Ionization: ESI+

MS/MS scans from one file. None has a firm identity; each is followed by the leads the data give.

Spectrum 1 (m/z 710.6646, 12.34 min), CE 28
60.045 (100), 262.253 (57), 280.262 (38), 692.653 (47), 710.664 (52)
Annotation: Likely the lipid Cer 44:1;O4 (C44H87NO5, [M+H]+).
Peaks:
60.045 C2H6NO+
262.253 C18H32N+
692.653 C44H86NO4+ (H2O lost)
710.664 C44H88NO5+ (precursor)

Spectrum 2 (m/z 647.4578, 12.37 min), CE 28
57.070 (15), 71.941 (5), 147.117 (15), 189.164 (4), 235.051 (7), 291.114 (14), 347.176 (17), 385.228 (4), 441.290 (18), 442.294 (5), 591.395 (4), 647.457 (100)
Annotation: [M+H]+ of C42H63O3P; best candidate, uncertain: Irgafos 168, CC(C)(C)c1ccc(OP(Oc2ccc(C(C)(C)C)cc2C(C)(C)C)Oc2ccc(C(C)(C)C)cc2C(C)(C)C)c(C(C)(C)C)c1. Class: Benzene and substituted derivatives.
Peaks:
57.070 C4H9+
147.117 C11H15+
189.164 C14H21+
235.051 C12H12O3P+
291.114 C16H20O3P+
347.176 C20H28O3P+
591.395 C38H56O3P+ (C4H8 lost)
647.457 C42H64O3P+ (precursor)
Ranked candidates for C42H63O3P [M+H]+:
60% Irgafos 168, CC(C)(C)c1ccc(OP(Oc2ccc(C(C)(C)C)cc2C(C)(C)C)Oc2ccc(C(C)(C)C)cc2C(C)(C)C)c(C(C)(C)C)c1
4% tris(3,5-ditert-butylphenyl) phosphite, CC(C)(C)c1cc(OP(Oc2cc(C(C)(C)C)cc(C(C)(C)C)c2)Oc2cc(C(C)(C)C)cc(C(C)(C)C)c2)cc(C(C)(C)C)c1
36% not listed

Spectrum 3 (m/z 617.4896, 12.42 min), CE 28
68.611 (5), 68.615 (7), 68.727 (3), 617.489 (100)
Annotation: Ion formula C37H70KO4+; adduct and structure open. Another ion of the same compound would help confirm this.

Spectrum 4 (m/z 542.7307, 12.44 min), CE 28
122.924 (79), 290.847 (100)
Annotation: Likely inorganic or metal-containing ion.

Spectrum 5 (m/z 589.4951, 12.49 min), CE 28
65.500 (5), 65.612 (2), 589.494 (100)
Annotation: Ion formula C36H70KO3+; adduct and structure open. Another ion of the same compound would help confirm this.

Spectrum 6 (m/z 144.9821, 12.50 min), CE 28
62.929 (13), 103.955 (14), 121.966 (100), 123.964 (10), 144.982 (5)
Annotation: Likely inorganic or metal-containing ion.

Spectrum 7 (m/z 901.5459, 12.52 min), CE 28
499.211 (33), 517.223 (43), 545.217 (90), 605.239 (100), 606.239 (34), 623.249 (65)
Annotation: C55H73N4O7+; most likely C55H72N4O7 as [M+H]+. No structure assigned.
Peaks:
499.211 C31H31O6+
517.223 C32H29N4O3+
545.217 C33H29N4O4+
605.239 C35H33N4O6+
623.249 C35H35N4O7+
Ranked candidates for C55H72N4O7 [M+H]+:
30% C=Cc1c(C)c2cc3nc(c4c5[nH]c(cc6nc(cc1[nH]2)C(C=O)=C6CC)c(C)c5C(=O)C4(O)C(=O)OC)C(CCC(=O)OCC=C(C)CCCC(C)CCCC(C)CCCC(C)C)C3C
3% C=Cc1c(C)c2cc3nc(c4c5[nH]c(cc6nc(cc1[nH]2)C(C=O)=C6CC)c(C)c5C(=O)C4C(=O)OC)C(CCC(=O)OCC=C(C)CCCC(C)CCCC(C)CCCC(C)C)C3(C)O (in silico)
67% not listed

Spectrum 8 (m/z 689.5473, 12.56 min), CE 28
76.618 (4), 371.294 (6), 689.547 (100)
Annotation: Best ion formula, uncertain: C41H78KO5+.
Peaks:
371.294 C25H39O2+
689.547 C41H78KO5+ (precursor)

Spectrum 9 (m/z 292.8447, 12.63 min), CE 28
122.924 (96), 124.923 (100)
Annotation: Likely inorganic or metal-containing ion.

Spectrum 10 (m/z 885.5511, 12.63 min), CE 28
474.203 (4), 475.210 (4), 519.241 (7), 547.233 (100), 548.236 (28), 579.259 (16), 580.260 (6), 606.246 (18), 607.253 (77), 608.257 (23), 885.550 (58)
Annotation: C55H73N4O6+; most likely C55H72N4O6 as [M+H]+. No structure assigned. Class: Tetrapyrroles and derivatives.
Peaks:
474.203 C27H28N3O5+
547.233 C33H31N4O4+
579.259 C34H35N4O5+
606.246 C35H34N4O6+•
607.253 C35H35N4O6+
885.550 C55H73N4O6+ (precursor)
Ranked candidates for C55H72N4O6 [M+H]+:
30% C=CC1=C(C)C2=NC1=CC1=NC(=C(CC)C1=CO)C=c1[nH]c3c(c1C)C(=O)C(C(=O)OC)C=3C1=NC(=C2)C(C)C1CCC(=O)OCC=C(C)CCCC(C)CCCC(C)CCCC(C)C
7% C=CC1=C(C)C2=NC1=CC1=NC(=CC3=NC4=C(C5=NC(=C2)C(C)C5CCC(=O)OCC=C(C)CCCC(C)CCCC(C)CCCC(C)C)C(O)(C(=O)OC)C(=O)C4=C3C)C(CC)=C1C
4% C=CC1=C2C=C3N=C(C=c4[nH]c5c(c4C)C(=O)C(C(=O)OC)C=5C4=NC(=CC(=N2)C1=CO)C(C)C4CCC(=O)OCC=C(C)CCCC(C)CCCC(C)CCCC(C)C)C(CC)=C3C
59% not listed

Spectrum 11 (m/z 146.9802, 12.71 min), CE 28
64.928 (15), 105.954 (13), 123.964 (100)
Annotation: Probably not a sample metabolite as such: magnesium adduct ion, MgC2H4N2O2Cl+.

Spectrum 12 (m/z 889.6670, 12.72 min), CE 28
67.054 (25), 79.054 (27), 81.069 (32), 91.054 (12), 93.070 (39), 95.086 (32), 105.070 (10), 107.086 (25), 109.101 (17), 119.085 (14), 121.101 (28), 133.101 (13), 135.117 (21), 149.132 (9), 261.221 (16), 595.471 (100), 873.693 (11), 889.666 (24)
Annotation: Small ions: 149.132 C11H17+, 135.117 C10H15+, 133.101 C10H13+, 121.101 C9H13+, 119.085 C9H11+, 109.101 C8H13+, 107.086 C8H11+, 105.070 C8H9+, 95.086 C7H11+, 93.070 C7H9+, 91.054 C7H7+. Formula: undetermined. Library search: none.

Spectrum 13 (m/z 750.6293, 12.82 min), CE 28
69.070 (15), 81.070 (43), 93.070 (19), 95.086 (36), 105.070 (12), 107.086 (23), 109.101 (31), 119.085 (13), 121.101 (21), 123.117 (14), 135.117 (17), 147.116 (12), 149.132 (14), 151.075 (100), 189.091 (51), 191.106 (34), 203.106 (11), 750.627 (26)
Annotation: Small ions: 149.132 C11H17+, 147.116 C11H15+, 135.117 C10H15+, 123.117 C9H15+, 121.101 C9H13+, 119.085 C9H11+, 109.101 C8H13+, 107.086 C8H11+, 105.070 C8H9+, 95.086 C7H11+, 93.070 C7H9+, 81.070 C6H9+, 69.070 C5H9+. Candidate ion formulas, none certain: C49H85NO2P+ 0.13. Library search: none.

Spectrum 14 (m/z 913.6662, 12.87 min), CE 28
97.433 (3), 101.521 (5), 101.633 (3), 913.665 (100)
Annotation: Ion formula C57H94KO6+; adduct and structure open. Another ion of the same compound would help confirm this.

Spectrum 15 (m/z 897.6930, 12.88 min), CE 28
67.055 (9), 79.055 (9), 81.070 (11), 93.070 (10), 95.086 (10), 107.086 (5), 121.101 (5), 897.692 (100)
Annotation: Best ion formula, uncertain: C57H94NaO6+.
Peaks:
67.055 C5H7+
79.055 C6H7+
81.070 C6H9+
93.070 C7H9+
95.086 C7H11+
107.086 C8H11+
121.101 C9H13+
897.692 C57H94NaO6+ (precursor)
